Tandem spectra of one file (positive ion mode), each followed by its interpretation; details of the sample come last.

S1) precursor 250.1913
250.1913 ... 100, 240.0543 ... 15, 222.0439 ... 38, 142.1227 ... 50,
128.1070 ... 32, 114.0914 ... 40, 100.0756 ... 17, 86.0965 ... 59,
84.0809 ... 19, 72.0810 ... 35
Tentative composition C14H24N3O+. This ion alone may not settle the call. RT = 0.5 min.
Peaks: 250.1913 C14H24N3O+ precursor | 142.1227 C8H16NO+ | 128.1070 C7H14NO+ | 114.0914 C6H12NO+ | 100.0756 C5H10NO+ | 86.0965 C5H12N+ | 84.0809 C5H10N+ | 72.0810 C4H10N+

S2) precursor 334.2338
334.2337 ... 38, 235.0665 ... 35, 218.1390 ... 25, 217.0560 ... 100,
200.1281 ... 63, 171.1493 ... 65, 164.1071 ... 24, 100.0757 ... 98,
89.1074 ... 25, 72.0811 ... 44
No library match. Formula: undetermined. Low-mass fragments fit 171.1493 C9H19N2O+, 100.0757 C5H10NO+, 89.1074 C4H13N2+, 72.0811 C4H10N+. RT = 0.3 min

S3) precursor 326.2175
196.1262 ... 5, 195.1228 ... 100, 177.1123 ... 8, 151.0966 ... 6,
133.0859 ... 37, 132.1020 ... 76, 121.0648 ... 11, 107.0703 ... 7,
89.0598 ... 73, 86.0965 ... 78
Tentative composition C14H32NO7+. This ion alone may not settle the call. RT = 0.4 min.
Peaks: 195.1228 C8H19O5+ | 177.1123 C8H17O4+ | 151.0966 C6H15O4+ | 132.1020 C6H14NO2+ | 121.0648 C8H9O+ | 107.0703 C4H11O3+ | 89.0598 C4H9O2+ | 86.0965 C5H12N+

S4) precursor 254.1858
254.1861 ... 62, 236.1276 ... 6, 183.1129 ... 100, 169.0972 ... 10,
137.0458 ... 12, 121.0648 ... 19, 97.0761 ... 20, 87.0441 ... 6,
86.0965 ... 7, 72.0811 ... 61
Tentative composition C13H24N3O2+. RT = 0.4 min.
Peaks: 254.1861 C13H24N3O2+ precursor | 183.1129 C9H15N2O2+ loss of C4H9N | 169.0972 C8H13N2O2+ loss of C5H11N | 121.0648 C8H9O+ | 97.0761 C5H9N2+ | 87.0441 C4H7O2+ | 86.0965 C5H12N+ | 72.0811 C4H10N+

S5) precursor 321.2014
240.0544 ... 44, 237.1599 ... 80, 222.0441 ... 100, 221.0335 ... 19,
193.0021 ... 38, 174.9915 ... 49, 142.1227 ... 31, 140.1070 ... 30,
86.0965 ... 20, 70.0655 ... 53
Ion formula C14H29N2O6+; adduct and structure open. A better scan would help confirm this. RT = 0.4 min

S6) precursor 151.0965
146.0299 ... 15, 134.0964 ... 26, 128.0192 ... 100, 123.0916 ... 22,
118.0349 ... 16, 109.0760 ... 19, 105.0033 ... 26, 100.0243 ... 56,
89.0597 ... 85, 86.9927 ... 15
Ion formula C6H15O4+; adduct and structure open. RT = 0.4 min

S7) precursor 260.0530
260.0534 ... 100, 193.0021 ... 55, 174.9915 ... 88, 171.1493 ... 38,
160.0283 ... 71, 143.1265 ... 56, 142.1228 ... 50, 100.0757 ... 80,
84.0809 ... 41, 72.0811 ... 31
Likely inorganic or metal-containing ion. A better scan would help confirm this. RT = 0.3 min

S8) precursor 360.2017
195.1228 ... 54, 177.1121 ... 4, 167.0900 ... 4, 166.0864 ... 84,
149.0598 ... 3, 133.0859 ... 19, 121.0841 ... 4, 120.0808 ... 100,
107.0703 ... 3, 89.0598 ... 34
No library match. Formula candidates: C17H30NO7+ (87% of fragment height). Assuming C17H30NO7+: peaks explained: 195.1228 C8H19O5+, 166.0864 C9H12NO2+, 89.0598 C4H9O2+. RT = 0.4 min

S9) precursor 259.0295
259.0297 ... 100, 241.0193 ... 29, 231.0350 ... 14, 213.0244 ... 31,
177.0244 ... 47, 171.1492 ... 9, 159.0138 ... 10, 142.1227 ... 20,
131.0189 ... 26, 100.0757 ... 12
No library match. Formula candidates: C10H12ClN2O2S+ (62% of fragment height); C9H12N2O3PS+ (62% of fragment height). If right, neutral C10H11ClN2O2S, [M+H]+. Assuming C10H12ClN2O2S+: main product ions: 241.0193 C10H10ClN2OS+, 231.0350 C9H12ClN2OS+, 213.0244 C9H10ClN2S+, 177.0244 C6H10ClN2S+, 100.0757 C5H10NO+. Losses from the precursor: H2O to 241.0193, CO to 231.0350, CH2O2 to 213.0244. RT = 0.4 min

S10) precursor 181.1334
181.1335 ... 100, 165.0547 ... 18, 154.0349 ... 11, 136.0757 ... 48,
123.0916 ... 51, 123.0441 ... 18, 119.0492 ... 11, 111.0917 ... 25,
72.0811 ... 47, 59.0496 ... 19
C10H17N2O+; most likely C10H16N2O as [M+H]+. No structure assigned. A better scan would help confirm this. RT = 0.4 min.
Peaks: 181.1335 C10H17N2O+ precursor | 136.0757 C8H10NO+ loss of C2H7N | 123.0916 C7H11N2+ loss of C3H6O | 111.0917 C6H11N2+ loss of C4H6O | 72.0811 C4H10N+ | 59.0496 C3H7O+

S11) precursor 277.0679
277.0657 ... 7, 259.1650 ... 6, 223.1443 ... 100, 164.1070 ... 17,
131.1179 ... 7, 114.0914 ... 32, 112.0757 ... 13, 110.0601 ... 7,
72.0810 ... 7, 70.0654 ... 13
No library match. Formula: undetermined. Low-mass fragments fit 114.0914 C6H12NO+, 112.0757 C6H10NO+, 110.0601 C6H8NO+, 72.0810 C4H10N+, 70.0654 C4H8N+. RT = 0.3 min

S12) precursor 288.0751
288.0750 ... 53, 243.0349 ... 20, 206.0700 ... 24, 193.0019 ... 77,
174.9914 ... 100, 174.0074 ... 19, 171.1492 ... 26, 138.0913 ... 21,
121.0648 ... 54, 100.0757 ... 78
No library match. Formula candidates: C8H20NO6P2+ (81% of fragment height). If right, neutral C8H19NO6P2, [M+H]+. Assuming C8H20NO6P2+: fragments: 206.0700 C4H18NO4P2+, 193.0019 C2H11O6P2+, 174.9914 C2H9O5P2+, 174.0074 C2H10NO4P2+, 138.0913 C8H12NO+, 121.0648 C8H9O+, 100.0757 C5H10NO+. RT = 0.4 min

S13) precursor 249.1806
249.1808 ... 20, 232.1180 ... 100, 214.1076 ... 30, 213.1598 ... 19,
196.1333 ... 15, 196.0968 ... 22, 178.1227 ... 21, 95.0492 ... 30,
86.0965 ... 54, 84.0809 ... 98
C11H25N2O4+; most likely C11H24N2O4 as [M+H]+. No structure assigned. RT = 0.3 min.
Peaks: 249.1808 C11H25N2O4+ precursor | 213.1598 C11H21N2O2+ loss of 2 H2O | 196.1333 C11H18NO2+ loss of 2 H2O + NH3 | 178.1227 C11H16NO+ loss of H9NO3 | 95.0492 C6H7O+ | 86.0965 C5H12N+ | 84.0809 C5H10N+

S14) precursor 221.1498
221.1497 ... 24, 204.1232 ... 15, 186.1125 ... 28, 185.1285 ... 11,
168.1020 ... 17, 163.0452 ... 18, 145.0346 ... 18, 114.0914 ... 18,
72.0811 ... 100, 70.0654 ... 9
C9H21N2O4+; most likely C9H20N2O4 as [M+H]+. No structure assigned. RT = 0.3 min.
Peaks: 221.1497 C9H21N2O4+ precursor | 204.1232 C9H18NO4+ loss of NH3 | 186.1125 C9H16NO3+ loss of H2O + NH3 | 185.1285 C9H17N2O2+ loss of 2 H2O | 168.1020 C9H14NO2+ loss of 2 H2O + NH3 | 114.0914 C6H12NO+ | 72.0811 C4H10N+ | 70.0654 C4H8N+
Structure candidates for C9H20N2O4 [M+H]+, most likely first: NCCCCNCC(=O)C(O)C(O)CO (in silico) 0.13 | NCCCCNCC1(O)OCC(O)C1O (in silico) 0.03 | something else 0.84

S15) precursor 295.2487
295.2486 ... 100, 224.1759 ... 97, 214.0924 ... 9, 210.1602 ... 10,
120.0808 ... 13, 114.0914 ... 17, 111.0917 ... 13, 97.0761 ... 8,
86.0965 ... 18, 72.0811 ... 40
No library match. Formula candidates: C16H31N4O+ (78% of fragment height). Low-mass fragments fit 120.0808 C8H10N+, 114.0914 C6H12NO+, 111.0917 C6H11N2+, 97.0761 C5H9N2+, 86.0965 C5H12N+, 72.0811 C4H10N+. Possible markers: 86.0965 (leucine or isoleucine immonium). RT = 0.5 min

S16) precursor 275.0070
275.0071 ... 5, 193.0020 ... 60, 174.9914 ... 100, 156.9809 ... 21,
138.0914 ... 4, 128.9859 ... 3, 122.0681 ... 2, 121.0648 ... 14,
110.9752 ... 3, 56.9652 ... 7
Likely metal adduct ion. RT = 0.4 min

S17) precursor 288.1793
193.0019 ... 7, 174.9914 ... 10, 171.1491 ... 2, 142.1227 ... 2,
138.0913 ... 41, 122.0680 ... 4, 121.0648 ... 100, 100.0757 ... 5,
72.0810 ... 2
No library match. Formula candidates: C14H26NO5+ (58% of fragment height). Low-mass fragments fit 138.0913 C8H12NO+. RT = 0.4 min

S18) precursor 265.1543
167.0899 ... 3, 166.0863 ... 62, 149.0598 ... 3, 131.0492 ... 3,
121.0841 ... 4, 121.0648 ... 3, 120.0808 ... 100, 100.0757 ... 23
[M+H]+ of C14H20N2O3; a weak lead is 2-(5-aminopentanoylamino)-3-phenylpropanoic acid, NCCCCC(=O)NC(Cc1ccccc1)C(=O)O or something close to it. Class: Carboxylic acids and derivatives. RT = 0.5 min.
Peaks: 166.0863 C9H12NO2+ loss of C5H9NO | 120.0808 C8H10N+ | 100.0757 C5H10NO+
Structure candidates for C14H20N2O3 [M+H]+, most likely first: 2-(5-aminopentanoylamino)-3-phenylpropanoic acid, NCCCCC(=O)NC(Cc1ccccc1)C(=O)O 0.24 | 2-(4-aminopentanoylamino)-3-phenylpropanoic acid, CC(N)CCC(=O)NC(Cc1ccccc1)C(=O)O 0.11 | 2-[(4-amino-2-methylbutanoyl)amino]-3-phenylpropanoic acid, CC(CCN)C(=O)NC(Cc1ccccc1)C(=O)O 0.04 | something else 0.61

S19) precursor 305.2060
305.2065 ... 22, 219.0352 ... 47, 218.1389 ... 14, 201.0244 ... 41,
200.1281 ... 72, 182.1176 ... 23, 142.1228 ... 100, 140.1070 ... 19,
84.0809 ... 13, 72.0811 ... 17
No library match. Formula: undetermined. Low-mass fragments fit 142.1228 C8H16NO+, 140.1070 C8H14NO+, 84.0809 C5H10N+, 72.0811 C4H10N+. RT = 0.3 min

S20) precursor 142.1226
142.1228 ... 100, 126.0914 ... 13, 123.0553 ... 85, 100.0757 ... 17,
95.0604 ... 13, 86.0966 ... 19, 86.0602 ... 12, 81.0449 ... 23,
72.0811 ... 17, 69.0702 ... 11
Tentative composition C8H16NO+. RT = 0.4 min

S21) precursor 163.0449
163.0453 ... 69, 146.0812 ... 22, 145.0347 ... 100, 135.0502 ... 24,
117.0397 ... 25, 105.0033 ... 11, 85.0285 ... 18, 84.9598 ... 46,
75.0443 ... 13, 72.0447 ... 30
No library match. Formula: undetermined. Losses from the precursor: H2O to 145.0347, CO to 135.0502, CH2O2 to 117.0397. RT = 0.3 min

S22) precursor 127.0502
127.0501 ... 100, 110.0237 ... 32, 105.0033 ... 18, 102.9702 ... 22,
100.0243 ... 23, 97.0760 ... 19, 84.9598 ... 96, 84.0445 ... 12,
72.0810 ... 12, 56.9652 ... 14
[M+H]+ of C5H6N2O2, probably Thymine, Cc1cnc(O)nc1O. Some main peaks are unassigned, so the spectrum may be mixed. RT = 0.4 min

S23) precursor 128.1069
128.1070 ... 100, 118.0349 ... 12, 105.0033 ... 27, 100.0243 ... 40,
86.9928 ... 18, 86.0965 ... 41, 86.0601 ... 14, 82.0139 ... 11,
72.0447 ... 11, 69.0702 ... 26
Ion formula C7H14NO+; adduct and structure open. May be an in-source fragment. RT = 0.3 min

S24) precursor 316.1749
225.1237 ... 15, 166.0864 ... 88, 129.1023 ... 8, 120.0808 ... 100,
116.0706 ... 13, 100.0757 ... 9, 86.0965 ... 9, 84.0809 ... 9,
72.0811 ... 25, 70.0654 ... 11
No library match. Formula: undetermined. Low-mass fragments fit 129.1023 C6H13N2O+, 120.0808 C8H10N+, 116.0706 C5H10NO2+, 100.0757 C5H10NO+, 86.0965 C5H12N+, 84.0809 C5H10N+, 72.0811 C4H10N+, 70.0654 C4H8N+. Possible markers: 120.0808 (phenylalanine immonium). RT = 0.5 min

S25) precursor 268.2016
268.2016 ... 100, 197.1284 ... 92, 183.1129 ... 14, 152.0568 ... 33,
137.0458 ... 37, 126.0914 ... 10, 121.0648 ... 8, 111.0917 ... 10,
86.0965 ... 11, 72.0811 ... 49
Tentative composition C14H26N3O2+. RT = 0.4 min.
Peaks: 268.2016 C14H26N3O2+ precursor | 197.1284 C10H17N2O2+ loss of C4H9N | 183.1129 C9H15N2O2+ loss of C5H11N | 126.0914 C7H12NO+ | 121.0648 C8H9O+ | 111.0917 C6H11N2+ | 86.0965 C5H12N+ | 72.0811 C4H10N+
Structure candidates for C14H25N3O2 [M+H]+, most likely first: CC(=O)N1CC2CC(O)CN2C2(C1)CN(C(C)C)C2 0.05 | CC(=O)N1CC2COCCN2C2(C1)CN(C(C)C)C2 0.05 | something else 0.90

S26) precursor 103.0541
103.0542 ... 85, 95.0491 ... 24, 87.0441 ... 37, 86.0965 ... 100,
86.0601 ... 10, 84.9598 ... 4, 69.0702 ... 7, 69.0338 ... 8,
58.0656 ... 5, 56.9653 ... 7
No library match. Formula: undetermined. RT = 0.5 min

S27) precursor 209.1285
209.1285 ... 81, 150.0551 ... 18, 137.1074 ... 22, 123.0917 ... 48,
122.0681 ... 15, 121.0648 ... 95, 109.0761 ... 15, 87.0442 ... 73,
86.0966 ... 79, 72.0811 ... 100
Tentative composition C11H17N2O2+. RT = 0.3 min.
Peaks: 209.1285 C11H17N2O2+ precursor | 150.0551 C8H8NO2+ loss of C3H9N | 137.1074 C8H13N2+ loss of C3H4O2 | 123.0917 C7H11N2+ loss of C4H6O2 | 121.0648 C8H9O+ loss of C3H8N2O | 109.0761 C6H9N2+ | 87.0442 C4H7O2+ | 86.0966 C5H12N+ | 72.0811 C4H10N+

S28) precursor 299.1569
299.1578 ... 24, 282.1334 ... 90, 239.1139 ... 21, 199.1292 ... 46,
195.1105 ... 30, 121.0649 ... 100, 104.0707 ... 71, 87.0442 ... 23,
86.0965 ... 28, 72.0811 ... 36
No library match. Formula: undetermined. Low-mass fragments fit 104.0707 C4H10NO2+, 87.0442 C4H7O2+, 86.0965 C5H12N+, 72.0811 C4H10N+. Possible markers: 86.0965 (leucine or isoleucine immonium). RT = 0.3 min

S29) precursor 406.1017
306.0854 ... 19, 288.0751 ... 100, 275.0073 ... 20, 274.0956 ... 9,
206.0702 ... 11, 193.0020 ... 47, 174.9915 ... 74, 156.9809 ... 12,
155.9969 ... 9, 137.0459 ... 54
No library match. Formula: undetermined. RT = 0.4 min

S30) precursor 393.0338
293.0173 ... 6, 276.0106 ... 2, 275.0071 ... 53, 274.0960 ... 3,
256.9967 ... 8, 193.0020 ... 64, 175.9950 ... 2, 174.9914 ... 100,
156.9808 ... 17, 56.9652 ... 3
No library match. Formula candidates: C10H19O12P2+ (88% of fragment height); C11H13N4O10S+ (91% of fragment height). If right, neutral C10H18O12P2, [M+H]+. Assuming C10H19O12P2+: fragments: 293.0173 C6H15O9P2+, 275.0071 C6H13O8P2+, 256.9967 C6H11O7P2+, 193.0020 C2H11O6P2+, 174.9914 C2H9O5P2+, 156.9808 C2H7O4P2+. RT = 0.4 min

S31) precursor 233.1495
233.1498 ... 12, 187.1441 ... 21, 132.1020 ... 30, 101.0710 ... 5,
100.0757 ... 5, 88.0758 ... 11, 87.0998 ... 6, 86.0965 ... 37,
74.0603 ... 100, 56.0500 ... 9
C10H21N2O4+; most likely C10H20N2O4 as [M+H]+. No structure assigned. Class: Carboxylic acids and derivatives. RT = 0.4 min.
Peaks: 233.1498 C10H21N2O4+ precursor | 187.1441 C9H19N2O2+ loss of CH2O2 | 132.1020 C6H14NO2+ | 101.0710 C4H9N2O+ | 100.0757 C5H10NO+ | 88.0758 C4H10NO+ | 86.0965 C5H12N+ | 74.0603 C3H8NO+ | 56.0500 C3H6N+
Structure candidates for C10H20N2O4 [M+H]+, most likely first: Threonylleucine, CC(C)CC(NC(=O)C(N)C(C)O)C(=O)O 0.30 | Thr-Ile, CCC(C)C(NC(=O)C(N)C(C)O)C(=O)O 0.10 | something else 0.60

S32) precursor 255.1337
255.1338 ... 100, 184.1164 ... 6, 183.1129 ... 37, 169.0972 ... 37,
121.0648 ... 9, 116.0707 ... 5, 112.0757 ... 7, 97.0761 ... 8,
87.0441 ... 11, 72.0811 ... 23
C12H19N2O4+; most likely C12H18N2O4 as [M+H]+. No structure assigned. A better scan would help confirm this. RT = 0.5 min.
Peaks: 255.1338 C12H19N2O4+ precursor | 183.1129 C9H15N2O2+ loss of C3H4O2 | 169.0972 C8H13N2O2+ loss of C4H6O2 | 121.0648 C8H9O+ | 116.0707 C5H10NO2+ | 112.0757 C6H10NO+ | 97.0761 C5H9N2+ | 87.0441 C4H7O2+ | 72.0811 C4H10N+

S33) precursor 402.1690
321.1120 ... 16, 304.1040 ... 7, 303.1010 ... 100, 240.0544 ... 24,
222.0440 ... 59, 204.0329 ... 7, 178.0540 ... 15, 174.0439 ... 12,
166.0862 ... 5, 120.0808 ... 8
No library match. Formula: undetermined. Low-mass fragments fit 120.0808 C8H10N+. RT = 0.5 min

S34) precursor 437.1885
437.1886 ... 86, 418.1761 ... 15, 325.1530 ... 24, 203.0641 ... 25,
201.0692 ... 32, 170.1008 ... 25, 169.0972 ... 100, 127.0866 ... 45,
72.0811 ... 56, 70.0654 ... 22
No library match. Formula candidates: C19H30N2NaO8+ (83% of fragment height). Low-mass fragments fit 169.0972 C8H13N2O2+, 127.0866 C6H11N2O+, 72.0811 C4H10N+, 70.0654 C4H8N+. Possible markers: 70.0654 (proline immonium). RT = 0.4 min

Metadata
Species: Homo sapiens
Acquired on: Q Exactive
Study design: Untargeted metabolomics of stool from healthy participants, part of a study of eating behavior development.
Extract: ethanol-water (9:1)
Clinical group: healthy
Method: C18 RP-UHPLC, Q Exactive, positive mode
Material: stool
Dataset: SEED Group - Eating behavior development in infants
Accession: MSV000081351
